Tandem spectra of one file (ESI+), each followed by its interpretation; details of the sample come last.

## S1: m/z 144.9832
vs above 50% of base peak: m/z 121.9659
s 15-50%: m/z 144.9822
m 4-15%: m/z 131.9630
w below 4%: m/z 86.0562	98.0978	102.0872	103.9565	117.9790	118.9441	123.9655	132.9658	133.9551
Likely inorganic or metal-containing ion. Estimated probability 0.80. Retention 9.7 min.

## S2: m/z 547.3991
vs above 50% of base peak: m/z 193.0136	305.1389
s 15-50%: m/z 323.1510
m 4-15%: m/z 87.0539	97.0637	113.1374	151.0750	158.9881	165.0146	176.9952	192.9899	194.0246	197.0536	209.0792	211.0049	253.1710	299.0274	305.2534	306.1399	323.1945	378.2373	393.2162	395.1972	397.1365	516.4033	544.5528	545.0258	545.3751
Likely formula C33H54O6 ([M+H]+, ion C33H55O6+). Class: Benzene and substituted derivatives. Estimated probability 0.81. Retention 9.6 min.
Annotated peaks: 97.0637 C6H9O+; 151.0750 C9H11O2+; 193.0136 C9H5O5+; 305.1389 C17H21O5+
Candidates for C33H54O6 [M+H]+, with the chance of each: trioctyl benzene-1,2,4-tricarboxylate, CCCCCCCCOC(=O)c1ccc(C(=O)OCCCCCCCC)c(C(=O)OCCCCCCCC)c1: 30%; Tris(2-ethylhexyl)trimellitate, CCCCC(CC)COC(=O)c1ccc(C(=O)OCC(CC)CCCC)c(C(=O)OCC(CC)CCCC)c1: 29%; none of these: 41%

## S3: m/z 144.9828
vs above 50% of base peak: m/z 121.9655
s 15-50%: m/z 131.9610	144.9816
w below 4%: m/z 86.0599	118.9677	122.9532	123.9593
Likely inorganic or metal-containing ion. Estimated probability 0.80. Retention 9.1 min.

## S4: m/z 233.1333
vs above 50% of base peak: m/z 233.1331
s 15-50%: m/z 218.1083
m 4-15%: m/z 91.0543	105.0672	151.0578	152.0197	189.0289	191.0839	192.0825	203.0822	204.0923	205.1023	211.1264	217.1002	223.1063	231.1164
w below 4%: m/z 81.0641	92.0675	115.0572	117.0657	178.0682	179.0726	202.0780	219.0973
Composition C18H17+; not identified further. This scan alone may not settle the call. Retention 4.0 min.

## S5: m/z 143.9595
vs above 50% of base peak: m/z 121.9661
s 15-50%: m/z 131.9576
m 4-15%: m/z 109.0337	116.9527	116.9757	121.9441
Likely inorganic or metal-containing ion. Estimated probability 0.80. Retention 9.7 min.

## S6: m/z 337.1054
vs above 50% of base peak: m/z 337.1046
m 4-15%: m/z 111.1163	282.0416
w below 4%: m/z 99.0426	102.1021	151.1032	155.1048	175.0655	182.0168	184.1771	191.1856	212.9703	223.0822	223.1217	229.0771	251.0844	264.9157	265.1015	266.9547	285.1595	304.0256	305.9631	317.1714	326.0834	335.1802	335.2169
Tentative composition C18H18NaO5+. This scan alone may not settle the call. Retention 5.2 min.

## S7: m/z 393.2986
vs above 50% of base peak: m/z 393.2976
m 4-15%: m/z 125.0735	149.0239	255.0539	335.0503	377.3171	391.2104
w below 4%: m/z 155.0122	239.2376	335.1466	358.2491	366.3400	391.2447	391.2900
Tentative composition C22H42NaO4+. This scan alone may not settle the call. Retention 8.1 min.

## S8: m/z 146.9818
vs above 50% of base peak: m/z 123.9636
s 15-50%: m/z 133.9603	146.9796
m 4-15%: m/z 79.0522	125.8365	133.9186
Likely inorganic or metal-containing ion. This scan alone may not settle the call. Estimated probability 0.78. Retention 9.4 min.

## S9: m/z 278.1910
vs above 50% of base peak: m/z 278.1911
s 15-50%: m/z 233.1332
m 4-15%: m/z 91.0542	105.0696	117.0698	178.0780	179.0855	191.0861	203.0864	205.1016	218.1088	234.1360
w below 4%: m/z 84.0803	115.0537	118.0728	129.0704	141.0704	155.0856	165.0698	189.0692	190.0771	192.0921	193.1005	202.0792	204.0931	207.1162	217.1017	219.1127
Composition C20H24N+; not identified further. Class: Dibenzocycloheptenes. Estimated probability 1.00. Retention 4.0 min.
Annotated peaks: 84.0803 C5H10N+; 91.0542 C7H7+; 105.0696 C8H9+; 115.0537 C9H7+; 117.0698 C9H9+; 129.0704 C10H9+; 141.0704 C11H9+; 155.0856 C12H11+; 178.0780 C14H10+•; 179.0855 C14H11+ loss of C6H13N; 191.0861 C15H11+ loss of C5H13N; 193.1005 C15H13+ loss of C5H11N; 204.0931 C16H12+•; 205.1016 C16H13+ loss of C4H11N; 218.1088 C17H14+•; 278.1911 precursor

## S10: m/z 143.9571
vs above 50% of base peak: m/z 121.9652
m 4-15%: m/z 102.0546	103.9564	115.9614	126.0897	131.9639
Likely inorganic or metal-containing ion. This scan alone may not settle the call. Estimated probability 0.77. Retention 9.8 min.

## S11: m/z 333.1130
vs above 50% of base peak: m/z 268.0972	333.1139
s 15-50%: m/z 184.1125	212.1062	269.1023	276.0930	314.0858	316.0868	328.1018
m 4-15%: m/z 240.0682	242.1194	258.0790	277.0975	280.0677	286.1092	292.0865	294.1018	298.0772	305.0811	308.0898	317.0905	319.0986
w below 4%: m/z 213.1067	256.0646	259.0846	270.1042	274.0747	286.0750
Likely metal adduct ion. Estimated probability 0.62. Retention 4.8 min.

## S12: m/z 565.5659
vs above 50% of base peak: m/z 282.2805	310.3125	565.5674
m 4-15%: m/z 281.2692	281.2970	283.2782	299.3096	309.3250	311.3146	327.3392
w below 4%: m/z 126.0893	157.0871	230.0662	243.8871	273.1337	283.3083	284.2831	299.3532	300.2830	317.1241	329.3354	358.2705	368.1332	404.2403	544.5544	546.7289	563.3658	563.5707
Composition C36H73N2O2+; not identified further. This scan alone may not settle the call. Retention 8.8 min.

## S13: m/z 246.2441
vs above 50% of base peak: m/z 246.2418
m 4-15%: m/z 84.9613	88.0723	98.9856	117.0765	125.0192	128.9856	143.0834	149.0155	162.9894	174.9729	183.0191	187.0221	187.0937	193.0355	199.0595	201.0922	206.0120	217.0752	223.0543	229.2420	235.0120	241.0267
Tentative composition C14H32NO2+. This scan alone may not settle the call. Retention 3.9 min.

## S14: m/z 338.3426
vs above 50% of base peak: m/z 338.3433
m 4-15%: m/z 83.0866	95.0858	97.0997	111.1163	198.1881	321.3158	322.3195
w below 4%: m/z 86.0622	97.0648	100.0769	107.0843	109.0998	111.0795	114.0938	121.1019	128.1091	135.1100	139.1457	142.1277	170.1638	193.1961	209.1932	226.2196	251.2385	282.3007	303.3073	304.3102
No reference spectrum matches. No formula scored well. Precursor loses NH3 to 321.3158. Retention 8.2 min.

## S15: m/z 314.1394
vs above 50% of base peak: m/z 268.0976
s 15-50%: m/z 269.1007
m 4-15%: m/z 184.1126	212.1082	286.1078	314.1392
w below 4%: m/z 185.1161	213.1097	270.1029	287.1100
[M+H]+ of C18H19NO4, probably Coumarin 314, CCOC(=O)c1cc2cc3c4c(c2oc1=O)CCCN4CCC3. Class: Coumarins and derivatives. Estimated probability 0.89. Retention 4.8 min.
Annotated peaks: 184.1126 C13H14N+; 268.0976 C16H14NO3+ loss of C2H6O; 286.1078 C16H16NO4+ loss of C2H4; 314.1392 precursor
Candidates for C18H19NO4 [M+H]+, with the chance of each: Coumarin 314, CCOC(=O)c1cc2cc3c4c(c2oc1=O)CCCN4CCC3: 89%; none of these: 11%

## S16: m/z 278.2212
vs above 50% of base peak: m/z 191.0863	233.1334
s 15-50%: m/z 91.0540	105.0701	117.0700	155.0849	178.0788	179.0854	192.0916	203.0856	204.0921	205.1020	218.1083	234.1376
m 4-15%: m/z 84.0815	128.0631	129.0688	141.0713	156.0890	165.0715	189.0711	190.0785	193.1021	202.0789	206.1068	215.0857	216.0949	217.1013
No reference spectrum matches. No formula scored well. Retention 4.0 min.

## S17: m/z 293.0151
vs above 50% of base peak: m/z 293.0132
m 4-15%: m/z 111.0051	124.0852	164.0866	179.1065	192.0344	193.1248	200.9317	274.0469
Tentative composition C9H10N4NaO2S2+. This ion alone may not settle the call. Retention 2.2 min.

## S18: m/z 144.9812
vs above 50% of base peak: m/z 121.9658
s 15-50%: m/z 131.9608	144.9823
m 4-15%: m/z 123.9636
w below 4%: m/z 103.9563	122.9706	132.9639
Likely inorganic or metal-containing ion. Estimated probability 0.80. Retention 8.9 min.

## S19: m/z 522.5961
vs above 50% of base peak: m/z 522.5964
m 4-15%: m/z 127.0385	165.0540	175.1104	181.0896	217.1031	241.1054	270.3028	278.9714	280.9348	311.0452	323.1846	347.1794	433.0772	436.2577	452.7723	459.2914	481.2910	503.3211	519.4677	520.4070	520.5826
Tentative composition C36H76N+. This scan alone may not settle the call. Retention 8.4 min.
